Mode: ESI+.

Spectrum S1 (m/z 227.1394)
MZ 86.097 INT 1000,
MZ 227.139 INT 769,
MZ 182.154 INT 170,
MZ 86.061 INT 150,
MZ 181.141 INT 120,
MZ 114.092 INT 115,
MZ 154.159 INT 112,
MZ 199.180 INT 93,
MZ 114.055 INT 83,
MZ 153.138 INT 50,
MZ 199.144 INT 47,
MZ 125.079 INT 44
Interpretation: Likely formula C11H18N2O3 ([M+H]+, ion C11H19N2O3+). Likely class: Carboxylic acids and derivatives. Confidence 0.85. It comes off at 4.9 min.
Assigned peaks: 86.061 = C4H8NO+ loss of C7H11NO2; 86.097 = C5H12N+ loss of C6H7NO3; 114.055 = C5H8NO2+ loss of C6H11NO; 114.092 = C6H12NO+ loss of C5H7NO2; 153.138 = C9H17N2+ loss of C2H2O3; 199.144 = C10H19N2O2+ loss of CO; 227.139 = C11H19N2O3+ precursor
Candidates for C11H18N2O3 [M+H]+, with the chance of each: cyclo(L-Leu-L-4-Hyp), CC(C)CC1NC(=O)C2CC(O)CN2C1=O (0.15); CC(C)CC1NC(=O)C2C(O)CCN2C1=O (0.11); CCC(C)C1NC(=O)C2CC(O)CN2C1=O (0.06); CCC(C)C1NC(=O)C2C(O)CCN2C1=O (0.04); CC(C)CC1N=C(O)C2CCC(O)N2C1=O (0.03); other (0.61)

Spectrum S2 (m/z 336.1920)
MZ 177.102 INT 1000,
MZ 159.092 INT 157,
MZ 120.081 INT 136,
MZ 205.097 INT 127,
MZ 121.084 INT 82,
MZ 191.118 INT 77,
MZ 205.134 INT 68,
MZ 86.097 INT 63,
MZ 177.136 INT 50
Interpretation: Likely formula C17H25N3O4 ([M+H]+, ion C17H26N3O4+). Confidence 0.93. It comes off at 5.2 min.
Assigned peaks: 86.097 = C5H12N+; 120.081 = C8H10N+; 159.092 = C10H11N2+ loss of C7H15NO4; 177.102 = C10H13N2O+ loss of C7H13NO3; 191.118 = C11H15N2O+ loss of C6H11NO3; 205.097 = C11H13N2O2+ loss of C6H13NO2; 205.134 = C12H17N2O+ loss of C5H9NO3
Candidates for C17H25N3O4 [M+H]+, with the chance of each: Gly-Phe-Leu, CC(C)CC(NC(=O)C(Cc1ccccc1)NC(=O)CN)C(=O)O (0.19); Gly-Phe-Ile, CCC(C)C(NC(=O)C(Cc1ccccc1)NC(=O)CN)C(=O)O (0.09); other (0.72)

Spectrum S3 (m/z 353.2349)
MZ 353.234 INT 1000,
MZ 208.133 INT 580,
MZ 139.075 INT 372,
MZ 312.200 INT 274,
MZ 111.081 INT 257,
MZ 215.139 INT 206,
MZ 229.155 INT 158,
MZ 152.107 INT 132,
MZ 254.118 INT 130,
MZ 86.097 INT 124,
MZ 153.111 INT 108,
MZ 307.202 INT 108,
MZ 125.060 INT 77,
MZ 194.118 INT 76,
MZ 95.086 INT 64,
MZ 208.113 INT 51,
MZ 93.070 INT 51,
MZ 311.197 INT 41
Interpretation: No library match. Formula: undetermined. Low-mass fragments fit 152.107 C9H14NO+, 125.060 C7H9O2+, 111.081 C7H11O+, 95.086 C7H11+, 93.070 C7H9+, 86.097 C5H12N+. Commonly read as 86.097 (leucine or isoleucine immonium), though other structures fit. It comes off at 5.3 min.

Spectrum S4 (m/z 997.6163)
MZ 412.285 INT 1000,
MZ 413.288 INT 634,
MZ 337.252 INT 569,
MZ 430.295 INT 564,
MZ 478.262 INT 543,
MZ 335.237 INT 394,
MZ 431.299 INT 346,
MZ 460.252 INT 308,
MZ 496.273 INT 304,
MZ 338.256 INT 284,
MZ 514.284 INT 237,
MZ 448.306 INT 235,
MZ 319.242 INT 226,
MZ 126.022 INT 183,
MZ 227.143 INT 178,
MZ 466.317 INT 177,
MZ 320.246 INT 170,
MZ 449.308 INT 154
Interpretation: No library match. Formula: undetermined. It comes off at 5.4 min.

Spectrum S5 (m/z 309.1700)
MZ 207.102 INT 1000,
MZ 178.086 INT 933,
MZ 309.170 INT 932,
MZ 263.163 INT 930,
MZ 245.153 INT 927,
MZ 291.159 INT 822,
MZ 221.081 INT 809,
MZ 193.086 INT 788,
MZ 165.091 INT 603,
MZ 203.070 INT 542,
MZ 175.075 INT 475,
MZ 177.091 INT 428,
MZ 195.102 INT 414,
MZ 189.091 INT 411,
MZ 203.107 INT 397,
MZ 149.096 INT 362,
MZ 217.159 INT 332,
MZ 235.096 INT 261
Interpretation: Likely formula C17H24O5 ([M+H]+, ion C17H25O5+). Confidence 0.87. It comes off at 5.5 min.
Assigned peaks: 149.096 = C10H13O+ loss of C7H12O4; 165.091 = C10H13O2+ loss of C7H12O3; 175.075 = C11H11O2+ loss of C6H14O3; 177.091 = C11H13O2+ loss of C6H12O3; 189.091 = C12H13O2+ loss of C5H12O3; 193.086 = C11H13O3+ loss of C6H12O2; 195.102 = C11H15O3+ loss of C6H10O2; 203.107 = C13H15O2+ loss of C4H10O3; 207.102 = C12H15O3+ loss of C5H10O2; 217.159 = C15H21O+ loss of C2H4O4; 221.081 = C12H13O4+ loss of C5H12O; 235.096 = C13H15O4+ loss of C4H10O; 245.153 = C16H21O2+ loss of CH2O2 + H2O; 263.163 = C16H23O3+ loss of CH2O2; 291.159 = C17H23O4+ loss of H2O; 309.170 = C17H25O5+ precursor
Candidates for C17H24O5 [M+H]+, with the chance of each: Cytosporin A, CCCCCC1=C(C=O)C2OC(C)(C)C(O)CC23OC3C1=O (0.31); other (0.69)

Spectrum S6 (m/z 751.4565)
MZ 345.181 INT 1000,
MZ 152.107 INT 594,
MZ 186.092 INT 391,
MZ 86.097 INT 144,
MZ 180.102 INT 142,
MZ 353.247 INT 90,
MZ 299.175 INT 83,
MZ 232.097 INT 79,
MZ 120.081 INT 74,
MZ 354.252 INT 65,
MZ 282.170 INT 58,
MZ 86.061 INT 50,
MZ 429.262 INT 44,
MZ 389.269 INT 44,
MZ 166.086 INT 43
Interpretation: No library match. Formula: undetermined. Low-mass fragments fit 152.107 C9H14NO+, 120.081 C8H10N+, 86.097 C5H12N+. It comes off at 5.5 min.

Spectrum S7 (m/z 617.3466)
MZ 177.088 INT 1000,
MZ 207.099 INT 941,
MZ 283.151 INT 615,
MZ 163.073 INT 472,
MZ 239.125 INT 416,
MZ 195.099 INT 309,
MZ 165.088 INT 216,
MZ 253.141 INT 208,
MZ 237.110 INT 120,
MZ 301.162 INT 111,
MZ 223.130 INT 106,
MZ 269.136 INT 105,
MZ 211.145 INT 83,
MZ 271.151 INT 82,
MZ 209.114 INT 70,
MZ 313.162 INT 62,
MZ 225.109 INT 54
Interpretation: Tentative composition C23H45N12O8+. Confidence 0.60. It comes off at 5.6 min.
Assigned peaks: 163.073 = C6H7N6+; 165.088 = C6H9N6+; 177.088 = C7H9N6+; 195.099 = C7H11N6O+; 207.099 = C8H11N6O+; 211.145 = C11H19N2O2+; 223.130 = C9H15N6O+; 225.109 = C8H13N6O2+; 237.110 = C9H13N6O2+; 239.125 = C9H15N6O2+; 253.141 = C10H17N6O2+; 269.136 = C10H17N6O3+
Candidates for C23H44N12O8 [M+H]+, with the chance of each: COCN(COC)c1nc(NCNc2nc(N(COC)COC)nc(N(COC)COC)n2)nc(N(COC)COC)n1 (0.21); other (0.79)

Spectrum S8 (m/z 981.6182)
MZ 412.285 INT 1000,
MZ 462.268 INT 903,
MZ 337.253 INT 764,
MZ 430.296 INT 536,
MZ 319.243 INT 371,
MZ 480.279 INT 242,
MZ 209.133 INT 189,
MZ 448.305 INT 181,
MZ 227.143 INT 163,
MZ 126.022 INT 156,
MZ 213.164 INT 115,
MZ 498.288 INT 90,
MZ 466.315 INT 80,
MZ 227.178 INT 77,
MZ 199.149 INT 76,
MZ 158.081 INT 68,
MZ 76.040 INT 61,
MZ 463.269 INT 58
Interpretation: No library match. Formula: undetermined. Low-mass fragments fit 158.081 C7H12NO3+, 76.040 C2H6NO2+. It comes off at 5.7 min.

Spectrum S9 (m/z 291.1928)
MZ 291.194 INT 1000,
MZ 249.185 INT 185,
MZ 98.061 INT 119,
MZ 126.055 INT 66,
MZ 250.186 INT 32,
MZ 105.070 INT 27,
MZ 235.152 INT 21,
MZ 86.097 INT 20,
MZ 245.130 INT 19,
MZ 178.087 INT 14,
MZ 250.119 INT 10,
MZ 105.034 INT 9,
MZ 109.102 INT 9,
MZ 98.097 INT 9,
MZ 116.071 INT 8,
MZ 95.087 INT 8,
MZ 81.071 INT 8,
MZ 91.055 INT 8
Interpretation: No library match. Formula: undetermined. Low-mass fragments fit 98.061 C5H8NO+, 86.097 C5H12N+. It comes off at 6.4 min.

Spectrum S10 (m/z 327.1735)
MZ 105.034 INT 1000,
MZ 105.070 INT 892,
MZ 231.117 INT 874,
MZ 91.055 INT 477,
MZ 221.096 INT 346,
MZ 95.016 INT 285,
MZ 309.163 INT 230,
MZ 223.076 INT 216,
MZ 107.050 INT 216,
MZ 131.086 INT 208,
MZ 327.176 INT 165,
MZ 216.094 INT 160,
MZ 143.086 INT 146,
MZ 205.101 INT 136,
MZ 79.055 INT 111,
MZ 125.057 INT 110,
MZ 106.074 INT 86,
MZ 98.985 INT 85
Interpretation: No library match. Ranked ion formulas (unconfirmed): C16H27N2O3S+ (score 0.51, explains 86%); C24H23O+ (score 0.47, explains 78%). The first would be C16H26N2O3S as [M+H]+. If C16H27N2O3S+: assigned ions: 309.163 C16H25N2O2S+, 231.117 C10H19N2O2S+, 221.096 C8H17N2O3S+, 205.101 C8H17N2O2S+, 143.086 C11H11+, 131.086 C10H11+, 107.050 C7H7O+, 105.070 C8H9+, 105.034 C7H5O+, 95.016 C2H7O2S+, 91.055 C7H7+, 79.055 C6H7+. Mass differences fit H2O to 309.163. It comes off at 6.5 min.

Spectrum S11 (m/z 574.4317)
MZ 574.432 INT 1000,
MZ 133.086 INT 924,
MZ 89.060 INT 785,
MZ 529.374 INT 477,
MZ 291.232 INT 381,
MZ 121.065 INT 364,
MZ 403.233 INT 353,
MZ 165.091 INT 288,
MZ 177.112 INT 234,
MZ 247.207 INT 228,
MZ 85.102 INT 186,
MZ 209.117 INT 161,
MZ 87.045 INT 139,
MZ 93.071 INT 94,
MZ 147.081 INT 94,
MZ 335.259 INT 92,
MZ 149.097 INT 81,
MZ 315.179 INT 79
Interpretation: Tentatively CCCCCCCCCc1ccc(OCCOCCOCCOCCOCCOCCOCCOCC)cc1 or a related isomer (C31H56O8, [M+NH4]+). Confidence 0.51. It comes off at 6.8 min.
Assigned peaks: 85.102 = C6H13+; 87.045 = C4H7O2+; 93.071 = C7H9+; 121.065 = C8H9O+; 147.081 = C10H11O+; 149.097 = C10H13O+; 165.091 = C10H13O2+; 209.117 = C12H17O3+; 247.207 = C17H27O+; 291.232 = C19H31O2+; 403.233 = C20H35O8+ loss of C11H25N; 529.374 = C29H53O8+ loss of C2H7N; 574.432 = C31H60NO8+ precursor

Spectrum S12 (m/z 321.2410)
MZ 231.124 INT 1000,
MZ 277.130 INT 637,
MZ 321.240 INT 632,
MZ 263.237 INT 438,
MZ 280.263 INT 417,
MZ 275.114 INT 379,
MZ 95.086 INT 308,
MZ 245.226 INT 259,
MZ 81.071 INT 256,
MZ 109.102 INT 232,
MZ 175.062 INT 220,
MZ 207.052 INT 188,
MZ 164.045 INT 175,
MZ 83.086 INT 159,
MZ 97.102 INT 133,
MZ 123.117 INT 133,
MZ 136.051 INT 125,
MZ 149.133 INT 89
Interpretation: The ion is C18H34NaO3+. This ion alone may not settle the call. It comes off at 6.9 min.

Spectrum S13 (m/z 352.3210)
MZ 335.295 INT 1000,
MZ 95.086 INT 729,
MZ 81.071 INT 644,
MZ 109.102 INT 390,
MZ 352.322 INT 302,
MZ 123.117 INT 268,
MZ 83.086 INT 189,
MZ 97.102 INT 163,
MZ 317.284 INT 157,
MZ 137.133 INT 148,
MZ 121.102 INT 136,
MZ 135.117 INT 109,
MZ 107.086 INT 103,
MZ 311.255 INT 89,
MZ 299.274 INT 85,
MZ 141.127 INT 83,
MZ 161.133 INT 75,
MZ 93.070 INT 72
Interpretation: A weak lead: FA 22:3, C22H38O2, [M+NH4]+. Confidence 0.55. It comes off at 7.0 min.
Assigned peaks: 81.071 = C6H9+; 83.086 = C6H11+; 93.070 = C7H9+; 95.086 = C7H11+; 97.102 = C7H13+; 107.086 = C8H11+; 109.102 = C8H13+; 121.102 = C9H13+; 123.117 = C9H15+; 135.117 = C10H15+; 137.133 = C10H17+; 141.127 = C9H17O+; 161.133 = C12H17+ loss of C10H25NO2; 299.274 = C22H35+ loss of 2 H2O + NH3; 317.284 = C22H37O+ loss of H2O + NH3; 335.295 = C22H39O2+ loss of NH3; 352.322 = C22H42NO2+ precursor

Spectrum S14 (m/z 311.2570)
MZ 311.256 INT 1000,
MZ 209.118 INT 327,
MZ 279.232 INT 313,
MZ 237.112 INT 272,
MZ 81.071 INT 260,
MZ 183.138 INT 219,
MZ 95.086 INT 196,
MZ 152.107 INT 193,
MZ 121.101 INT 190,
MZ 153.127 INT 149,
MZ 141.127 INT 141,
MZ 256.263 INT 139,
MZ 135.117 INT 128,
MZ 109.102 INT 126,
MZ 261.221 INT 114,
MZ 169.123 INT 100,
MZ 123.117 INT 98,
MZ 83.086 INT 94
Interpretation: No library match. Formula: undetermined. Low-mass fragments fit 169.123 C10H17O2+, 141.127 C9H17O+, 135.117 C10H15+, 123.117 C9H15+, 121.101 C9H13+, 109.102 C8H13+, 95.086 C7H11+, 83.086 C6H11+, 81.071 C6H9+. It comes off at 7.0 min.

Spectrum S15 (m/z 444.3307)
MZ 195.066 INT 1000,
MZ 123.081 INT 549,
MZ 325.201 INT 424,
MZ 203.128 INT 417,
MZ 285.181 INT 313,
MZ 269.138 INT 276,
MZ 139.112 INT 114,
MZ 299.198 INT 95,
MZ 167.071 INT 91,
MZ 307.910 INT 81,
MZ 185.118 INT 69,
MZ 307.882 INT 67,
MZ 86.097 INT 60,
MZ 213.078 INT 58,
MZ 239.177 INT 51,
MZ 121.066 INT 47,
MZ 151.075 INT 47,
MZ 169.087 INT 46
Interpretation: Likely formula C24H42O6 ([M+NH4]+, ion C24H46NO6+). Confidence 0.90. It comes off at 7.0 min.
Assigned peaks: 121.066 = C8H9O+; 123.081 = C8H11O+; 139.112 = C9H15O+; 151.075 = C9H11O2+; 167.071 = C9H11O3+; 169.087 = C9H13O3+; 185.118 = C10H17O3+; 195.066 = C10H11O4+; 203.128 = C10H19O4+

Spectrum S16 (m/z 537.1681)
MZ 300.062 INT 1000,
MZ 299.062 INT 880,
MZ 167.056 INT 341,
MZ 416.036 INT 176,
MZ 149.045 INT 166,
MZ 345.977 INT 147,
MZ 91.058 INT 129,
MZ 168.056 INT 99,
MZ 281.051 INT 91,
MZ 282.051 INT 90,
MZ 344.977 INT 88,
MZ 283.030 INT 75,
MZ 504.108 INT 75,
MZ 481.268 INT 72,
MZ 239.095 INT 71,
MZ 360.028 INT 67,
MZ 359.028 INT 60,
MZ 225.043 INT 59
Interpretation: Likely siloxane background ion. Confidence 0.95. It comes off at 7.2 min.

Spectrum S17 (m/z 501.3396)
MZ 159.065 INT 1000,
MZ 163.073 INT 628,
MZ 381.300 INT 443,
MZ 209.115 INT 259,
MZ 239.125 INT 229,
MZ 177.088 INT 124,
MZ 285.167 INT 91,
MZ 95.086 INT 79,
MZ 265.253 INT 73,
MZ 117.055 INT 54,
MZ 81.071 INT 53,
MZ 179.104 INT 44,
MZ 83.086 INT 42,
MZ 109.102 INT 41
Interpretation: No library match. Formula: undetermined. Low-mass fragments fit 117.055 C5H9O3+, 95.086 C7H11+, 81.071 C6H9+. It comes off at 7.2 min.

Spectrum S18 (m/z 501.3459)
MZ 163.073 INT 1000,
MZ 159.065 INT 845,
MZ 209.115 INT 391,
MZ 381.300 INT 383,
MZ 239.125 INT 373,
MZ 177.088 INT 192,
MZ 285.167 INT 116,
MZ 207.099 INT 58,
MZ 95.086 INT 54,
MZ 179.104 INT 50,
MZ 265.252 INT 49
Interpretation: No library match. Formula: undetermined. Low-mass fragments fit 159.065 C7H11O4+, 95.086 C7H11+. It comes off at 7.2 min.

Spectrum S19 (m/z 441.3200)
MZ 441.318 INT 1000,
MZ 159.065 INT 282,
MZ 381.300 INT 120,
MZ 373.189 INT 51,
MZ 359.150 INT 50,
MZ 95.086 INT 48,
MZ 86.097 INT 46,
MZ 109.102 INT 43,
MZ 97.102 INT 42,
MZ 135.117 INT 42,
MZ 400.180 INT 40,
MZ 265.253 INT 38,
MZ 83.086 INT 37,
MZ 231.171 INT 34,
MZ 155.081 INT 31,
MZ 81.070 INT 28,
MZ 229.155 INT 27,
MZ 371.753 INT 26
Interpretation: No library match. Formula: undetermined. Low-mass fragments fit 135.117 C10H15+, 109.102 C8H13+, 97.102 C7H13+, 95.086 C7H11+, 86.097 C5H12N+, 83.086 C6H11+, 81.070 C6H9+. Commonly read as 86.097 (leucine or isoleucine immonium), though other structures fit. It comes off at 7.3 min.

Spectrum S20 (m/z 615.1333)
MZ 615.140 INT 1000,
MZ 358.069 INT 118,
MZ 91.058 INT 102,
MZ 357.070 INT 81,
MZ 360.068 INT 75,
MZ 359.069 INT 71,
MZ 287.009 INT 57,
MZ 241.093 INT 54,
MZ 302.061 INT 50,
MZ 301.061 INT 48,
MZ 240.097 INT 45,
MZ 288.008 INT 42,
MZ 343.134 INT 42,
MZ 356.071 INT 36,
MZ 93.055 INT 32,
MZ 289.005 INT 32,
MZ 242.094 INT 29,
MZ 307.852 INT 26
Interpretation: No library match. Formula: undetermined. Low-mass fragments fit 93.055 C3H9O3+. It comes off at 8.2 min.

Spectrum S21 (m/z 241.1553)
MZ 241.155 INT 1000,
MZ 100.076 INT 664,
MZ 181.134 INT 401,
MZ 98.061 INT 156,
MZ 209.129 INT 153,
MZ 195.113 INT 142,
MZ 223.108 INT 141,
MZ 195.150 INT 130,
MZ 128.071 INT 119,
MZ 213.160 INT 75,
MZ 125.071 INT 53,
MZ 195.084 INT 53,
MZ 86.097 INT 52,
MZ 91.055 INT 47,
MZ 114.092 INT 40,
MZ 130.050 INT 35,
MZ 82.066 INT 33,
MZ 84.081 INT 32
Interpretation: Likely formula C12H20N2O3 ([M+H]+, ion C12H21N2O3+). Likely class: Carboxylic acids and derivatives. Confidence 0.85. It comes off at 11.4 min.
Assigned peaks: 82.066 = C5H8N+ loss of C7H13NO3; 84.081 = C5H10N+ loss of C7H11NO3; 86.097 = C5H12N+ loss of C7H9NO3; 91.055 = C7H7+ loss of C5H14N2O3; 98.061 = C5H8NO+ loss of C7H13NO2; 100.076 = C5H10NO+ loss of C7H11NO2; 114.092 = C6H12NO+ loss of C6H9NO2; 125.071 = C6H9N2O+ loss of C6H12O2; 128.071 = C6H10NO2+ loss of C6H11NO; 130.050 = C5H8NO3+ loss of C7H13N; 181.134 = C10H17N2O+ loss of C2H4O2; 195.113 = C10H15N2O2+ loss of C2H6O; 195.150 = C11H19N2O+ loss of CH2O2; 209.129 = C11H17N2O2+ loss of CH4O; 213.160 = C11H21N2O2+ loss of CO; 241.155 = C12H21N2O3+ precursor
Candidates for C12H20N2O3 [M+H]+, with the chance of each: Gallaecimonamide B, COC12CCCN1C(=O)C(CC(C)C)NC2=O (0.21); Methylcordysinin A, COC1CCC2C(=O)NC(CC(C)C)C(=O)N12 (0.13); other (0.66)

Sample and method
Acquired on: Q Exactive
This injection: run type: medium control; medium: iron-supplemented medium; extract: PPL SPE, acidified to pH 2
Data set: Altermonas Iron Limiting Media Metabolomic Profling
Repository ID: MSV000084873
